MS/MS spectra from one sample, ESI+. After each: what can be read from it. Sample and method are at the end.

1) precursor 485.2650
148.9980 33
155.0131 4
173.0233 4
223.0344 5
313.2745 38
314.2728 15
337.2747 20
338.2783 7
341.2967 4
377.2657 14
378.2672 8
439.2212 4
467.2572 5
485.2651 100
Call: Tentative composition C23H43NaO7P+. RT = 7.7 min.
Peak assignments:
- 148.9980: C2H7NaO4P+
- 223.0344: C5H13NaO6P+
- 313.2745: C19H37O3+
- 337.2747: C21H37O3+
- 377.2657: C21H38NaO4+
- 439.2212: C21H37NaO6P+
- 485.2651: C23H43NaO7P+ (precursor)
Possible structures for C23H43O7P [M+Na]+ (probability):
- CCCCCC=CCC=CCCCCCCCC(=O)OCC(O)COP(=O)(O)OCC, p=0.21
- CCCCCC=CCC=CCCCCCCCC(=O)OCC(O)COP(=O)(OC)OC (in silico), p=0.04
- not listed, p=0.75

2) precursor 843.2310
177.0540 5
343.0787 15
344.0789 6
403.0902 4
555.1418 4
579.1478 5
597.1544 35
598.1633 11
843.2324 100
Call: Ion formula C38H44NaO20+; adduct and structure open. Class: Carboxylic acids and derivatives. RT = 5.4 min.
Peak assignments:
- 177.0540: C10H9O3+
- 343.0787: C16H16NaO7+
- 344.0789: C23H13NaO2+•
- 555.1418: C17H31O20+
- 843.2324: C38H44NaO20+ (precursor)

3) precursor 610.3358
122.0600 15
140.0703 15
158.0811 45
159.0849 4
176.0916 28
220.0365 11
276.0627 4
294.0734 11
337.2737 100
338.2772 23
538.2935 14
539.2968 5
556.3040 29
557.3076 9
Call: Tentative composition C28H53NO11P+. RT = 6.7 min.
Peak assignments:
- 122.0600: C7H8NO+
- 140.0703: C7H10NO2+
- 158.0811: C7H12NO3+
- 176.0916: C7H14NO4+
- 220.0365: C7H11NO5P+
- 276.0627: C10H15NO6P+
- 294.0734: C10H17NO7P+
- 337.2737: C21H37O3+
- 538.2935: C28H45NO7P+
- 556.3040: C28H47NO8P+

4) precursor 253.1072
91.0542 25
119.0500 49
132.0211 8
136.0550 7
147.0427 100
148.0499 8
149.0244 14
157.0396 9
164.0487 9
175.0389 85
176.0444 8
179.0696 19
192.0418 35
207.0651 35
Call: Ion formula C13H17O5+; adduct and structure open. Class: Cinnamic acids and derivatives. RT = 5.2 min.
Peak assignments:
- 91.0542: C7H7+
- 119.0500: C8H7O+
- 175.0389: C10H7O3+
- 179.0696: C10H11O3+
- 192.0418: C10H8O4+•
- 207.0651: C11H11O4+

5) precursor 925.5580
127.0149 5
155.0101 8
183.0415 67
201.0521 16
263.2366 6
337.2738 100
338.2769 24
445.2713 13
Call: Ion C46H87O14P2+, likely [2M+H]+ of C23H43O7P; structure open. Class: Glycerophospholipids. This ion alone may not settle the call. RT = 7.5 min.
Peak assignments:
- 127.0149: C2H8O4P+
- 155.0101: C3H8O5P+
- 183.0415: C5H12O5P+
- 201.0521: C5H14O6P+
- 263.2366: C18H31O+
- 337.2738: C21H37O3+

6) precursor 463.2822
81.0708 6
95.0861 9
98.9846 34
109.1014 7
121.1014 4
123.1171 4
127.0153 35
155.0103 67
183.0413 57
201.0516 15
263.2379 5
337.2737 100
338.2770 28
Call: Tentatively CCCCCC=CCC=CCCCCCCCC(=O)OCC(O)COP(=O)(O)OCC or a related isomer (C23H43O7P, [M+H]+). Class: Glycerophospholipids. RT = 7.5 min.
Peak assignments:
- 81.0708: C6H9+
- 95.0861: C7H11+
- 98.9846: H4O4P+
- 109.1014: C8H13+
- 121.1014: C9H13+
- 123.1171: C9H15+
- 127.0153: C2H8O4P+
- 155.0103: C3H8O5P+
- 183.0413: C5H12O5P+
- 201.0516: C5H14O6P+
- 263.2379: C18H31O+
- 337.2737: C21H37O3+
Possible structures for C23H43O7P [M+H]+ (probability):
- CCCCCC=CCC=CCCCCCCCC(=O)OCC(O)COP(=O)(O)OCC, p=0.41
- CCCCCC=CCC=CCCCCCCCC(=O)OC(CO)COP(=O)(O)OCC (in silico), p=0.05
- not listed, p=0.54

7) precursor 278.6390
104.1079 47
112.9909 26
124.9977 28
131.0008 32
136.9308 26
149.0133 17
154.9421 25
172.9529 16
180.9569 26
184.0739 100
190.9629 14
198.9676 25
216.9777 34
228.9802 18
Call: No confident formula. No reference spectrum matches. RT = 6.5 min

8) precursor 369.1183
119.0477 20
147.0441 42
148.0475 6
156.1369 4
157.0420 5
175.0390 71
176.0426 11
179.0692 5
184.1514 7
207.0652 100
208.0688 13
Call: Ion formula C17H21O9+; adduct and structure open. This scan alone may not settle the call. RT = 4.1 min.
Peak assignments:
- 147.0441: C9H7O2+
- 175.0390: C10H7O3+
- 207.0652: C11H11O4+
Possible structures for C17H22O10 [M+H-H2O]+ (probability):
- Sinapoylhexoside, COc1cc(C=CC(=O)OC2OC(CO)C(O)C(O)C2O)cc(OC)c1O, p=0.06
- sinapoyl glucose, COc1cc(C=CC(=O)C(=O)C(O)C(O)C(O)C(O)CO)cc(OC)c1O, p=0.06
- COc1cc(C=CC(=O)OCC(O)C(O)C(O)C(O)C=O)cc(OC)c1O, p=0.04
- not listed, p=0.84

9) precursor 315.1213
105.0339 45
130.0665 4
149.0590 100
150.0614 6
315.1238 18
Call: Likely Diethylene glycol dibenzoate, O=C(OCCOCCOC(=O)c1ccccc1)c1ccccc1 or a close isomer (C18H18O5, [M+H]+). RT = 4.8 min.
Peak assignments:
- 105.0339: C7H5O+
- 149.0590: C9H9O2+
- 315.1238: C18H19O5+ (precursor)
Possible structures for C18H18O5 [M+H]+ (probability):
- Diethylene glycol dibenzoate, O=C(OCCOCCOC(=O)c1ccccc1)c1ccccc1, p=0.42
- not listed, p=0.58

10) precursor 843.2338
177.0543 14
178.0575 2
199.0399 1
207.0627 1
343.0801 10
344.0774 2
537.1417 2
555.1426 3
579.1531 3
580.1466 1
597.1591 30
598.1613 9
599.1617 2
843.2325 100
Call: Tentatively COc1cc(C=CC(=O)OCC2OC(COC(C)=O)(OC3OC(COC(C)=O)C(O)C(O)C3OC(C)=O)C(OC(=O)C=Cc3ccc(O)c(OC)c3)C2O)ccc1O or a related isomer (C38H44O20, [M+Na]+). Class: Carboxylic acids and derivatives. RT = 5.2 min.
Peak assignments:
- 177.0543: C10H9O3+
- 199.0399: C12H7O3+
- 207.0627: C9H12NaO4+
- 555.1426: C17H31O20+
- 843.2325: C38H44NaO20+ (precursor)
Possible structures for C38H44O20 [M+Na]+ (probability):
- COc1cc(C=CC(=O)OCC2OC(COC(C)=O)(OC3OC(COC(C)=O)C(O)C(O)C3OC(C)=O)C(OC(=O)C=Cc3ccc(O)c(OC)c3)C2O)ccc1O, p=0.08
- COc1cc(C=CC(=O)OCC2OC(CO)(OC3OC(COC(C)=O)C(O)C(O)C3OC(C)=O)C(OC(=O)C=Cc3ccc(O)c(OC)c3)C2OC(C)=O)ccc1O (in silico), p=0.06
- COc1cc(C=CC(=O)OCC2OC(CO)(OC3OC(COC(C)=O)C(O)C(OC(C)=O)C3O)C(OC(=O)C=Cc3ccc(O)c(OC)c3)C2OC(C)=O)ccc1O (in silico), p=0.03
- not listed, p=0.83

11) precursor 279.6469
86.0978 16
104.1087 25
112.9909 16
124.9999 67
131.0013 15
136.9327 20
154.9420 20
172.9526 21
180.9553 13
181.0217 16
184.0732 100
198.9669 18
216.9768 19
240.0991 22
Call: Reads as inorganic or metal-containing ion. This scan alone may not settle the call. RT = 6.8 min

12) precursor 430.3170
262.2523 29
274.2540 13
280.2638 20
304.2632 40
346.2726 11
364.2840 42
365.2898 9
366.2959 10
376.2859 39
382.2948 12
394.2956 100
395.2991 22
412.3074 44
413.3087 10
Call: Tentative composition C23H44NO6+. RT = 6.1 min.
Peak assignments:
- 262.2523: C18H32N+
- 280.2638: C18H34NO+
- 304.2632: C20H34NO+
- 346.2726: C22H36NO2+
- 364.2840: C22H38NO3+
- 376.2859: C23H38NO3+
- 382.2948: C22H40NO4+
- 394.2956: C23H40NO4+
- 412.3074: C23H42NO5+

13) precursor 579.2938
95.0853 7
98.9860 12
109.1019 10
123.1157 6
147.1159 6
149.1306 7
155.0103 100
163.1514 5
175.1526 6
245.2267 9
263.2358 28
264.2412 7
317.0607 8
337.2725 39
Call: Tentative composition C27H48O11P+. Class: Glycerophospholipids. RT = 6.6 min.
Peak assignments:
- 95.0853: C7H11+
- 109.1019: C8H13+
- 147.1159: C11H15+
- 155.0103: C3H8O5P+
- 245.2267: C18H29+
- 263.2358: C18H31O+
- 337.2725: C21H37O3+

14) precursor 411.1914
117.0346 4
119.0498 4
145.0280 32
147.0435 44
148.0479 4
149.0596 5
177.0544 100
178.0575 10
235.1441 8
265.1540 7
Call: Likely COc1cc(C=CC(=O)NCCCCNC(=O)C=Cc2ccc(O)cc2)ccc1O (C23H26N2O5, [M+H]+). Class: Cinnamic acids and derivatives. RT = 4.3 min.
Peak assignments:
- 119.0498: C8H7O+
- 145.0280: C9H5O2+
- 147.0435: C9H7O2+ coumaroyl acylium
- 149.0596: C9H9O2+
- 177.0544: C10H9O3+ feruloyl acylium
- 235.1441: C13H19N2O2+
- 265.1540: C14H21N2O3+
Possible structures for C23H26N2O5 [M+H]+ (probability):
- COc1cc(C=CC(=O)NCCCCNC(=O)C=Cc2ccc(O)cc2)ccc1O, p=0.72
- Coumaroyl feruloylputrescine, COc1cc(C=CC(=O)N(CCCCN)C(=O)C=Cc2ccc(O)cc2)ccc1O, p=0.04
- not listed, p=0.24

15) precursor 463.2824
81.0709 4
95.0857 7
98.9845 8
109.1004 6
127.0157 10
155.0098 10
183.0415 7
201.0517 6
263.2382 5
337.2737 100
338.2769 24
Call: Tentatively CCCCCC=CCC=CCCCCCCCC(=O)OCC(O)COP(=O)(O)OCC or a related isomer (C23H43O7P, [M+H]+). Class: Glycerophospholipids. RT = 7.5 min.
Peak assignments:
- 95.0857: C7H11+
- 98.9845: H4O4P+
- 109.1004: C8H13+
- 127.0157: C2H8O4P+
- 155.0098: C3H8O5P+
- 183.0415: C5H12O5P+
- 201.0517: C5H14O6P+
- 263.2382: C18H31O+
- 337.2737: C21H37O3+
Possible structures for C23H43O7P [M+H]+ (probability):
- CCCCCC=CCC=CCCCCCCCC(=O)OCC(O)COP(=O)(O)OCC, p=0.41
- CCCCCC=CCC=CCCCCCCCC(=O)OC(CO)COP(=O)(O)OCC (in silico), p=0.05
- not listed, p=0.54

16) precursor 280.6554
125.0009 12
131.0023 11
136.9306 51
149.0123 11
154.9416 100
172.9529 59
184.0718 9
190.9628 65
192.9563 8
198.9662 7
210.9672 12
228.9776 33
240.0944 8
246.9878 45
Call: Reads as inorganic or metal-containing ion. This scan alone may not settle the call. RT = 7.1 min

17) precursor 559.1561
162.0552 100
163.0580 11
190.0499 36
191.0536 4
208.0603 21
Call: Formula candidates: C18H33N4O12P2+ (score 0.15, explains 100%). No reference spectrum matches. RT = 3.9 min

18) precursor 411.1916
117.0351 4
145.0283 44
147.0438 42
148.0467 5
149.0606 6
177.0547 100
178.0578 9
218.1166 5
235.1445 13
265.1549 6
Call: Likely COc1cc(C=CC(=O)NCCCCNC(=O)C=Cc2ccc(O)cc2)ccc1O (C23H26N2O5, [M+H]+). Class: Cinnamic acids and derivatives. RT = 4.4 min.
Peak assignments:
- 145.0283: C9H5O2+
- 147.0438: C9H7O2+ coumaroyl acylium
- 149.0606: C9H9O2+
- 177.0547: C10H9O3+ feruloyl acylium
- 218.1166: C13H16NO2+
- 235.1445: C13H19N2O2+
- 265.1549: C14H21N2O3+
Possible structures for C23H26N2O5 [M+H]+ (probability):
- COc1cc(C=CC(=O)NCCCCNC(=O)C=Cc2ccc(O)cc2)ccc1O, p=0.73
- Coumaroyl feruloylputrescine, COc1cc(C=CC(=O)N(CCCCN)C(=O)C=Cc2ccc(O)cc2)ccc1O, p=0.04
- not listed, p=0.23

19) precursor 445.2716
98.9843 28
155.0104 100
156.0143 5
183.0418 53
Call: Tentative composition C23H42O6P+. This ion alone may not settle the call. RT = 7.5 min.
Peak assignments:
- 98.9843: H4O4P+
- 155.0104: C3H8O5P+
- 183.0418: C5H12O5P+

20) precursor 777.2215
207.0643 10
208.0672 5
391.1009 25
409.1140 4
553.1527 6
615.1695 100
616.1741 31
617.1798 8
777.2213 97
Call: Tentatively COc1cc(C=CC(=O)OCC2OC(OC3(CO)OC(COC(=O)C=Cc4cc(OC)c(O)c(OC)c4)C(O)C3O)C(O)C(O)C2O)cc(OC)c1O or a related isomer (C34H42O19, [M+Na]+). Class: Cinnamic acids and derivatives. RT = 3.9 min.
Peak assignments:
- 207.0643: C11H11O4+
- 409.1140: C19H21O10+
- 615.1695: C28H32NaO14+
- 777.2213: C34H42NaO19+ (precursor)
Possible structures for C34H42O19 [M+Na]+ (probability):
- 3',6-Disinapoylsucrose, COc1cc(C=CC(=O)OCC2OC(OC3(CO)OC(CO)C(O)C3OC(=O)C=Cc3cc(OC)c(O)c(OC)c3)C(O)C(O)C2O)cc(OC)c1O, p=0.06
- COc1cc(C=CC(=O)OCC2OC(OC3(CO)OC(COC(=O)C=Cc4cc(OC)c(O)c(OC)c4)C(O)C3O)C(O)C(O)C2O)cc(OC)c1O, p=0.04
- COc1cc(C=CC(=O)OCC2OC(OC3(CO)OC(CO)C(O)C3OC(=O)C=Cc3ccc(OC)c(O)c3OC)C(O)C(O)C2O)cc(OC)c1O, p=0.03
- not listed, p=0.87

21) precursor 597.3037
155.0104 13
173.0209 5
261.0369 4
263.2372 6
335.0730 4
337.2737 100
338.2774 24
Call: A weak lead: LPI 18:2, C27H49O12P, [M+H]+. RT = 6.6 min.
Peak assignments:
- 155.0104: C3H8O5P+
- 173.0209: C3H10O6P+
- 261.0369: C6H14O9P+
- 263.2372: C18H31O+
- 335.0730: C9H20O11P+
- 337.2737: C21H37O3+

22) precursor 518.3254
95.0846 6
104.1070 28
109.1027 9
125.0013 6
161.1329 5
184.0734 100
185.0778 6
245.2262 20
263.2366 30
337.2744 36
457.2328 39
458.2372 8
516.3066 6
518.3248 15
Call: A weak lead: LPC 18:3, C26H48NO7P, [M+H]+. RT = 6.6 min.
Peak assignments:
- 95.0846: C7H11+
- 104.1070: C5H14NO+
- 161.1329: C12H17+
- 184.0734: C5H15NO4P+
- 245.2262: C18H29+
- 263.2366: C18H31O+
- 337.2744: C21H37O3+
- 518.3248: C26H49NO7P+ (precursor)

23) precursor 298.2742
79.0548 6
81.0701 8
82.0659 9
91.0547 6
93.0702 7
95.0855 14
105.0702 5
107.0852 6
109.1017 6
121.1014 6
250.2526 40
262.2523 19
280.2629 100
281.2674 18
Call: A weak lead: SPB 18:2;O2, C18H35NO2, [M+H]+. RT = 6.3 min.
Peak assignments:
- 79.0548: C6H7+
- 81.0701: C6H9+
- 82.0659: C5H8N+
- 91.0547: C7H7+
- 93.0702: C7H9+
- 95.0855: C7H11+
- 105.0702: C8H9+
- 107.0852: C8H11+
- 109.1017: C8H13+
- 121.1014: C9H13+
- 250.2526: C17H32N+
- 262.2523: C18H32N+
- 280.2629: C18H34NO+

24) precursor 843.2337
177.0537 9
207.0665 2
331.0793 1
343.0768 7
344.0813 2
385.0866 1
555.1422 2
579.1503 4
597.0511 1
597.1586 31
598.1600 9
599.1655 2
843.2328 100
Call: Tentatively COc1cc(C=CC(=O)OCC2OC(COC(C)=O)(OC3OC(COC(C)=O)C(O)C(O)C3OC(C)=O)C(OC(=O)C=Cc3ccc(O)c(OC)c3)C2O)ccc1O or a related isomer (C38H44O20, [M+Na]+). Class: Carboxylic acids and derivatives. RT = 5.4 min.
Peak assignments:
- 177.0537: C10H9O3+
- 331.0793: C15H16NaO7+
- 555.1422: C17H31O20+
- 597.0511: C25H18NaO16+
- 843.2328: C38H44NaO20+ (precursor)
Possible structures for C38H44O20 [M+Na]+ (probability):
- COc1cc(C=CC(=O)OCC2OC(COC(C)=O)(OC3OC(COC(C)=O)C(O)C(O)C3OC(C)=O)C(OC(=O)C=Cc3ccc(O)c(OC)c3)C2O)ccc1O, p=0.08
- COc1cc(C=CC(=O)OCC2OC(CO)(OC3OC(COC(C)=O)C(O)C(O)C3OC(C)=O)C(OC(=O)C=Cc3ccc(O)c(OC)c3)C2OC(C)=O)ccc1O (in silico), p=0.06
- COc1cc(C=CC(=O)OCC2OC(CO)(OC3OC(COC(C)=O)C(O)C(OC(C)=O)C3O)C(OC(=O)C=Cc3ccc(O)c(OC)c3)C2OC(C)=O)ccc1O (in silico), p=0.03
- not listed, p=0.83

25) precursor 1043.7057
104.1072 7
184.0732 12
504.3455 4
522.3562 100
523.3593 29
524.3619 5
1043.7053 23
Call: Ion formula C52H105N2O14P2+; adduct and structure open. Some main peaks are unassigned, so the spectrum may be mixed. RT = 7.2 min

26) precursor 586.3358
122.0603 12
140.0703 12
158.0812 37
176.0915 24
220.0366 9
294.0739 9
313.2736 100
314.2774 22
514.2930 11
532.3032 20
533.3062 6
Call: Ion C26H53NO11P+, likely [M+H]+ of C26H52NO11P; structure open. Class: Glycerophospholipids. RT = 6.9 min.
Peak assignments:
- 122.0603: C7H8NO+
- 140.0703: C7H10NO2+
- 158.0812: C7H12NO3+
- 176.0915: C7H14NO4+
- 220.0366: C7H11NO5P+
- 294.0739: C10H17NO7P+
- 313.2736: C19H37O3+
- 514.2930: C26H45NO7P+
- 532.3032: C26H47NO8P+

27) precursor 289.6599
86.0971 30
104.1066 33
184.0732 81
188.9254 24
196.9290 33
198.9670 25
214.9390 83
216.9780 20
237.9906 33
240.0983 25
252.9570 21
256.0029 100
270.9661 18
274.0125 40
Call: Fragments with one fitting formula: 86.0971 C5H12N+. No confident formula. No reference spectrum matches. RT = 7.2 min

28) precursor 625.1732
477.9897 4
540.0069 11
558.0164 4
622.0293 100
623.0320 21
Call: Ion formula C28H33O16+; adduct and structure open. Some main peaks are unassigned, so the spectrum may be mixed. RT = 3.9 min

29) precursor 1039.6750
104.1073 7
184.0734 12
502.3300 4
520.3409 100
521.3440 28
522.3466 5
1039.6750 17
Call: Tentative composition C52H101N2O14P2+. Some main peaks are unassigned, so the spectrum may be mixed. RT = 6.8 min

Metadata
Source given for the study: food metagenome
Acquired on: maXis
Extract: ethanol
Material: food and beverage
Method: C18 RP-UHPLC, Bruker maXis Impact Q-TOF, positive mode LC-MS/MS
Title: Global Foodomics dataset 3500
